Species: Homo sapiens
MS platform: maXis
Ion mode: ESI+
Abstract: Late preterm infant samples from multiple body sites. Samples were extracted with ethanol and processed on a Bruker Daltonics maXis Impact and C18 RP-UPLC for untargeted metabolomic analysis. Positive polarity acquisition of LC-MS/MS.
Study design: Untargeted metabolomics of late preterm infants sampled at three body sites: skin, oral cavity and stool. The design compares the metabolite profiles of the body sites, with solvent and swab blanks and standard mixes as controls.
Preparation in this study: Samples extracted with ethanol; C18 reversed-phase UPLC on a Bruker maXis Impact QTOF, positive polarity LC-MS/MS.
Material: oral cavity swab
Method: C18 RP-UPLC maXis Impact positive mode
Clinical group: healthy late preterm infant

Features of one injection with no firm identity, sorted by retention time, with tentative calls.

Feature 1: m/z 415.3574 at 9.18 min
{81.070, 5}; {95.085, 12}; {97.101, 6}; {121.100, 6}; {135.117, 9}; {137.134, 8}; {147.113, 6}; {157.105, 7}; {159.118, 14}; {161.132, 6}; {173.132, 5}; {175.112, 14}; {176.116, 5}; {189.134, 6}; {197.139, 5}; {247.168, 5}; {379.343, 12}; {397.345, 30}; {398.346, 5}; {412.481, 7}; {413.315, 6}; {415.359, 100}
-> Mass differences fit H2O to 397.345. Fragment formulas: 397.345 C28H45O+, 175.112 C12H15O+, 159.118 C12H15+, 95.085 C7H11+. Likely formula C28H46O2 ([M+H]+, ion C28H47O2+). Class: Steroids and steroid derivatives.
Candidates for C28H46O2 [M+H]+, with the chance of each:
CC(C)C(C)CC(O)C(C)C1CCC2C3=CC=C4CC(O)CCC4(C)C3CCC21C (0.10)
CC(C)C(C)CC(O)C(C)C1CCC2C3CC(=O)C45CC4CCC5(C)C3CCC12C (0.07)
CC(C)CCCC(C)C1CC(=O)C2(C)C3=CCC4CC(O)CCC4(C)C3CCC12C (0.06)
not listed (0.77)

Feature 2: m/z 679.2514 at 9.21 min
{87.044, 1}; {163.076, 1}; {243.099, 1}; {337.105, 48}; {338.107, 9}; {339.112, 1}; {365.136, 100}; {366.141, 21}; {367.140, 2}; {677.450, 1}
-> Ranked ion formulas (unconfirmed): C40H39O10+ 0.12.

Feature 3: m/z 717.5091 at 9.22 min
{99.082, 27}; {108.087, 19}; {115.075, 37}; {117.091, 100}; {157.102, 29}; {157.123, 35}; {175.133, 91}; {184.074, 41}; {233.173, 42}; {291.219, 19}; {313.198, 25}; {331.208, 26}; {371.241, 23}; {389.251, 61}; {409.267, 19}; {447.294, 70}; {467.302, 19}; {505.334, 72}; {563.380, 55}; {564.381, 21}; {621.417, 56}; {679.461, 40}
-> Ranked ion formulas (unconfirmed): C46H69O6+ 0.14.

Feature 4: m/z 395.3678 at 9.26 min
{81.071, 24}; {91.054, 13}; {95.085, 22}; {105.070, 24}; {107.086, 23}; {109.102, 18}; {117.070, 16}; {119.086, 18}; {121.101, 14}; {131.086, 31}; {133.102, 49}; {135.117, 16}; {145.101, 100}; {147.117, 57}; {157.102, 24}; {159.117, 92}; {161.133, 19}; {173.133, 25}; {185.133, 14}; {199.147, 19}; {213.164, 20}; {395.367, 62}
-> Main product ions: 173.133 C13H17+, 159.117 C12H15+, 147.117 C11H15+, 145.101 C11H13+, 133.102 C10H13+, 131.086 C10H11+. Likely formula C29H50O2 ([M+H-2H2O]+, ion C29H47+). Class: Steroids and steroid derivatives.

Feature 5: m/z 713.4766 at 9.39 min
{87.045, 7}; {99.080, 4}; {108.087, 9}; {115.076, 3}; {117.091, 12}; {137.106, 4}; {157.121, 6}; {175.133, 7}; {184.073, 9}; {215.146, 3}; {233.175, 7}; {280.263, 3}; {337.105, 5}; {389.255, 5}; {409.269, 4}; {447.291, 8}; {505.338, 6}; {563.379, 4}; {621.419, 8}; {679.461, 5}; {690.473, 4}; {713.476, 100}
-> By mass alone: 87.045 C4H7O2+.

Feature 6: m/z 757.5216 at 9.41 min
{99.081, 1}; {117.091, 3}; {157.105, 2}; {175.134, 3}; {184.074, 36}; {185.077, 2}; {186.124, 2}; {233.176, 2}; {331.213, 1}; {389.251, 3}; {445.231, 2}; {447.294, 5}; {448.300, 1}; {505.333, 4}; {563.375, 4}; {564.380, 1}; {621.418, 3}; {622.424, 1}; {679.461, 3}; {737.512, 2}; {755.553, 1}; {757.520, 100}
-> Best ion formula, uncertain: C42H75N2NaO6P+. Another ion of the same compound would help confirm this.

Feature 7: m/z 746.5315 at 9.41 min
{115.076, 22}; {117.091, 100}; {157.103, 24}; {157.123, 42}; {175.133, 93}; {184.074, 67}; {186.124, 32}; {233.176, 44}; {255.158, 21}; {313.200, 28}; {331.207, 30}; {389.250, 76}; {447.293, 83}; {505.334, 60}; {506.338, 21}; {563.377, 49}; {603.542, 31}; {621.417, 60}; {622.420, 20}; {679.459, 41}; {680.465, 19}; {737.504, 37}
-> Ranked ion formulas (unconfirmed): C40H77NO9P+ 0.24.

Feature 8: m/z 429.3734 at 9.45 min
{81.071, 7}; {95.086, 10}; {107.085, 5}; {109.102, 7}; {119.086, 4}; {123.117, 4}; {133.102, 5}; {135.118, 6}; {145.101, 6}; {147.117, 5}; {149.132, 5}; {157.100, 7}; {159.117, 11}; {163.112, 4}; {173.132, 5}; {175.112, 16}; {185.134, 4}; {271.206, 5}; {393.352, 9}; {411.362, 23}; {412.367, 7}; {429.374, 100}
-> Mass differences fit H2O to 411.362, 2 H2O to 393.352. Peaks explained: 411.362 C29H47O+, 175.112 C12H15O+, 159.117 C12H15+. Tentatively CCC(CCC(C)C1CCC2C3C(=O)C=C4CC(O)CCC4(C)C3CCC12C)C(C)C or a related isomer (C29H48O2, [M+H]+). Class: Steroids and steroid derivatives.
Candidates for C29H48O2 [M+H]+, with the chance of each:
CCC(CCC(C)C1CCC2C3C(=O)C=C4CC(O)CCC4(C)C3CCC12C)C(C)C (0.24)
6alpha-hydroxystigmast-4-en-3-one, CCC(CCC(C)C1CCC2C3CC(O)C4=CC(=O)CCC4(C)C3CCC12C)C(C)C (0.10)
CCC(CCC(C)C1CCC2C3C(C=O)=C4CC(O)CCC4(C)C3CCC12C)C(C)C (0.05)
not listed (0.61)
